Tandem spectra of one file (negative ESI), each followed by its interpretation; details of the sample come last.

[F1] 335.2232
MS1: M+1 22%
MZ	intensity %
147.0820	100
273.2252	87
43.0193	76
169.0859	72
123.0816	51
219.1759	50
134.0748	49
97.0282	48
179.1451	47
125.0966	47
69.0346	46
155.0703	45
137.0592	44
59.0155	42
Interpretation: Likely formula C20H32O4 ([M-H]-, ion C20H31O4-). Eluted at 1.1 min. Collision energy 30.
Fragment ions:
  43.0193 C2H3O-
  59.0155 C2H3O2-
  69.0346 C4H5O-
  97.0282 C5H5O2-
  123.0816 C8H11O-
  125.0966 C8H13O-
  137.0592 C8H9O2- (C12H22O2 lost)
  147.0820 C10H11O- (C10H20O3 lost)
  155.0703 C8H11O3- (C12H20O lost)
  169.0859 C9H13O3- (C11H18O lost)
  179.1451 C12H19O- (C8H12O3 lost)
  219.1759 C15H23O- (C5H8O3 lost)
  273.2252 C19H29O- (CH2O3 lost)

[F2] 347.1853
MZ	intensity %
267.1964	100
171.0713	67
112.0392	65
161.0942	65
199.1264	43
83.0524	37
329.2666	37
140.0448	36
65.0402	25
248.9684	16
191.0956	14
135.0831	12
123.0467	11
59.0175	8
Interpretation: Ion formula C20H27O5-; adduct and structure open. This scan alone may not settle the call. The spectrum may be mixed. Eluted at 1.1 min. Collision energy 30.

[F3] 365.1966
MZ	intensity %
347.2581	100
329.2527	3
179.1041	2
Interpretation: Ion formula probably C20H29O6-. Another ion of the same compound would help confirm this. Much of the strong signal is not assigned to this ion. The spectrum may be mixed. Eluted at 1.1 min. Collision energy 30.

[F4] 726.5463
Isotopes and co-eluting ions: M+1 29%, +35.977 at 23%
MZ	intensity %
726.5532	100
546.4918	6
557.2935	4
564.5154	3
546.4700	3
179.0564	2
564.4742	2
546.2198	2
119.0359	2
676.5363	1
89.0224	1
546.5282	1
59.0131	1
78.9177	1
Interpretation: Ion formula probably C41H76NO9-. Eluted at 1.1 min. Collision energy 30.
Fragment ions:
  59.0131 C2H3O2-
  89.0224 C3H5O3-
  119.0359 C4H7O4-
  179.0564 C6H11O6-
  546.4918 C35H64NO3- (C6H12O6 lost)
  546.5282 C36H68NO2- (C5H8O7 lost)
  564.4742 C38H62NO2- (C3H14O7 lost)
  564.5154 C39H66NO- (C2H10O8 lost)
  676.5363 C37H74NO9- (C4H2 lost)
  726.5532 C41H76NO9- precursor

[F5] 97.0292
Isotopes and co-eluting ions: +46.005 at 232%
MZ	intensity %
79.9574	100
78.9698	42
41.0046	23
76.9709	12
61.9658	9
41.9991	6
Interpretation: Ion formula probably C5H5O2-. Much of the strong signal is not assigned to this ion. Eluted at 1.1 min. Collision energy 30.

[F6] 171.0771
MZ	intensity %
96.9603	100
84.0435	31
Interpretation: Ion formula C7H11N2O3-; adduct and structure open. This scan alone may not settle the call. Much of the strong signal is not assigned to this ion. The spectrum may be mixed. Eluted at 1.1 min. Collision energy 30.

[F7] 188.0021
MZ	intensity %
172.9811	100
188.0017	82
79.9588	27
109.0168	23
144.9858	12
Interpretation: Ion formula probably C6H6NO4S-. This scan alone may not settle the call. Eluted at 1.1 min. Collision energy 30.

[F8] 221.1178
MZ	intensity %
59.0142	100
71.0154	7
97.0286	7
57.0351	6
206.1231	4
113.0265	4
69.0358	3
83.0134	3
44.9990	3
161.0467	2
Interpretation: Likely formula C13H18O3 ([M-H]-, ion C13H17O3-). The spectrum may be mixed. Eluted at 1.2 min. Collision energy 30.
Fragment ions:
  57.0351 C3H5O- (C10H12O2 lost)
  59.0142 C2H3O2- (C11H14O lost)
  71.0154 C3H3O2- (C10H14O lost)
  97.0286 C5H5O2- (C8H12O lost)

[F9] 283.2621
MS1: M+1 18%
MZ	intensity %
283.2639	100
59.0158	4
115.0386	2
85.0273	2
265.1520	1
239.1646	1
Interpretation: Ion formula probably C18H35O2-. Eluted at 1.2 min. Collision energy 30.

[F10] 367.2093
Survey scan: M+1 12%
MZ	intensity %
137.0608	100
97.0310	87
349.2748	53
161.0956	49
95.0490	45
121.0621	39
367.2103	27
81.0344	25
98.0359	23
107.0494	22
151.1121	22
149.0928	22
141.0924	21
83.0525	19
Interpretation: Likely formula C20H32O6 ([M-H]-, ion C20H31O6-). This scan alone may not settle the call. Eluted at 1.2 min. Collision energy 30.
Fragment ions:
  81.0344 C5H5O-
  95.0490 C6H7O-
  97.0310 C5H5O2-
  107.0494 C7H7O-
  137.0608 C8H9O2-
  141.0924 C8H13O2-
  151.1121 C10H15O-
  161.0956 C11H13O-
  367.2103 C20H31O6- precursor

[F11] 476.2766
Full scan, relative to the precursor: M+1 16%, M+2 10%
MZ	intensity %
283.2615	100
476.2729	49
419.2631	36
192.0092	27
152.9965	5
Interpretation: Ion formula probably C23H43NO7P-. Another ion of the same compound would help confirm this. Eluted at 1.2 min. Collision energy 30.
Fragment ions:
  152.9965 C3H6O5P-
  283.2615 C18H35O2- (C5H8NO5P lost)
  476.2729 C23H43NO7P- precursor

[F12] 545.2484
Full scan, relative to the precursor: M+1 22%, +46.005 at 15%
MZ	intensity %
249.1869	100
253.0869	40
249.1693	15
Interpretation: Tentatively the lipid MGMG 18:5 (C27H42O9, [M+Cl]-). Another ion of the same compound would help confirm this. Eluted at 1.2 min. Collision energy 30.
Fragment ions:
  249.1693 C12H25O5-
  249.1869 C16H25O2-

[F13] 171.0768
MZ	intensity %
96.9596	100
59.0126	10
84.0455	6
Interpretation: Ion formula C7H11N2O3-; adduct and structure open. This scan alone may not settle the call. Much of the strong signal is not assigned to this ion. The spectrum may be mixed. Eluted at 1.2 min. Collision energy 30.

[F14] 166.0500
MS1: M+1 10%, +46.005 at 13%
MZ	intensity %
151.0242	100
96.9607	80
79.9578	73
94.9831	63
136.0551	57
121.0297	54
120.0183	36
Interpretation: Ion formula probably C8H8NO3-. Another ion of the same compound would help confirm this. Much of the strong signal is not assigned to this ion. Eluted at 1.2 min. Collision energy 30.

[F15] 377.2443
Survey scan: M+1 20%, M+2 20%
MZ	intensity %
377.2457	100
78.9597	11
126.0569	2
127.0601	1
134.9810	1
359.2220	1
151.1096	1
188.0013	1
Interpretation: Likely formula C19H39O5P ([M-H]-, ion C19H38O5P-). This scan alone may not settle the call. Eluted at 1.2 min. Collision energy 30.
Fragment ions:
  78.9597 O3P-
  377.2457 C19H38O5P- precursor
Candidates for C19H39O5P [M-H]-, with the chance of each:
  CCCCCCCCCCCCCCCCOCC1COP(=O)(O)O1, p=0.11
  something else, p=0.89

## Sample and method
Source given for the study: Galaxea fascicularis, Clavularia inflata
Instrument: ABI Sciex 6600 TripleTOF
Preparation in this study: Frozen holobiont ground, extracted with methanol/acetonitrile/water (2:2:1), dried, reconstituted in acetonitrile/water; HILIC (BEH Amide) LC-MS/MS on TripleTOF 6600, IDA, positive and negative modes.
Sample: material: whole coral holobiont; time: 72 h; method: HILIC, negative mode; treatment: heat stress (33 °C); chromatography: HILIC; ACQUITY UPLC BEH Amide (100 x 2.1mm,1.7um)
Dataset: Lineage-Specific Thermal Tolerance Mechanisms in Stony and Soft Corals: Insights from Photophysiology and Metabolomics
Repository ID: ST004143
